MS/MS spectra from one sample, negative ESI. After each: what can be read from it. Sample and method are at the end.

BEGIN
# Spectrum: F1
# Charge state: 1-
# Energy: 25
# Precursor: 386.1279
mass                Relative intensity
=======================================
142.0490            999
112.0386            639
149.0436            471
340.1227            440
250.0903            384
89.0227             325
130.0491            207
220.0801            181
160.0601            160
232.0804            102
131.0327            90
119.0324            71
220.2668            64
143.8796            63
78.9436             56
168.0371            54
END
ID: Ion formula probably C13H24NO12-. Estimated probability 0.74. Retention 119 s.
Peak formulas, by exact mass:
- 340.1227 = C12H22NO10- (CH2O2 lost)
- 250.0903 = C9H16NO7- (C4H8O5 lost)
- 232.0804 = C9H14NO6- (C4H10O6 lost)
- 220.0801 = C8H14NO6- (C5H10O6 lost)
- 160.0601 = C6H10NO4-
- 149.0436 = C5H9O5-
- 142.0490 = C6H8NO3-
- 130.0491 = C5H8NO3-
- 112.0386 = C5H6NO2-
- 89.0227 = C3H5O3-

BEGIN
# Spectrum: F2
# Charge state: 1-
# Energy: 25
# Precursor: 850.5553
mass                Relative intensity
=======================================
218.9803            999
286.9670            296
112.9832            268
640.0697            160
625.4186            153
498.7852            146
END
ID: Ion formula probably C47H81NO10P-. Retention 121 s.

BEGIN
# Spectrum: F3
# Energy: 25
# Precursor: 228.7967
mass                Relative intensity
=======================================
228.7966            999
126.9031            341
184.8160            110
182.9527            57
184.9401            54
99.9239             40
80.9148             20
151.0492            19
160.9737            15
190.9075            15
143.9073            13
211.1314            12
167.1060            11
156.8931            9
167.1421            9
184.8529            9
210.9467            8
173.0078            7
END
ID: Likely inorganic or metal-containing ion. Estimated probability 0.65. The spectrum may be mixed. Retention 120 s.

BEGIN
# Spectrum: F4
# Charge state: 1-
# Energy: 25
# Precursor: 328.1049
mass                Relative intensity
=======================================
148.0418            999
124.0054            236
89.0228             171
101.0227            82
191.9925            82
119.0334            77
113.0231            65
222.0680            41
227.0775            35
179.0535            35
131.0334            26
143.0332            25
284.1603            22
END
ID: Mass differences fit C6H12O6 to 148.0418. Retention 62 s.

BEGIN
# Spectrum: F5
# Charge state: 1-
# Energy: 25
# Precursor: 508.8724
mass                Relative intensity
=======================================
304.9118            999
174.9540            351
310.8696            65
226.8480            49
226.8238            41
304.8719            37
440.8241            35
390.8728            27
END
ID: Likely inorganic or metal-containing ion. Estimated probability 0.80. Retention 49 s.

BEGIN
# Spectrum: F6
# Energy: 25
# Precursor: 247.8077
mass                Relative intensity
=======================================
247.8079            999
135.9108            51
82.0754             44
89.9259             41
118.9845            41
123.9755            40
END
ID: Likely inorganic or metal-containing ion. Estimated probability 0.65. Retention 48 s.

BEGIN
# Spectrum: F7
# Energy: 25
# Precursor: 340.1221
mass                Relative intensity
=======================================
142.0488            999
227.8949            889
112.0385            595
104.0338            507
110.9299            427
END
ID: Ion formula probably C12H22NO10-. Another ion of the same compound would help confirm this. Retention 82 s.

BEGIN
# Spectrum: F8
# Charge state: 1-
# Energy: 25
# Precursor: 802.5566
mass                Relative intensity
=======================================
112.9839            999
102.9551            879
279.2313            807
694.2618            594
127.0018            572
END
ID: Ion formula probably C43H81NO10P-. Much of the strong signal is not assigned to this ion. Retention 121 s.

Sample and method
Organism: Mus musculus
MS platform: Thermo Q Exactive Plus Orbitrap
Preparation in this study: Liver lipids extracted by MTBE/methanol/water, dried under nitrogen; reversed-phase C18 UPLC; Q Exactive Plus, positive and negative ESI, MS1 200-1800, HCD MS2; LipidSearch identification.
Treatment: high-fat diet
Material: liver
Time: 16 weeks
Genotype: wild type
Method: negative mode, reversed phase C18
Study: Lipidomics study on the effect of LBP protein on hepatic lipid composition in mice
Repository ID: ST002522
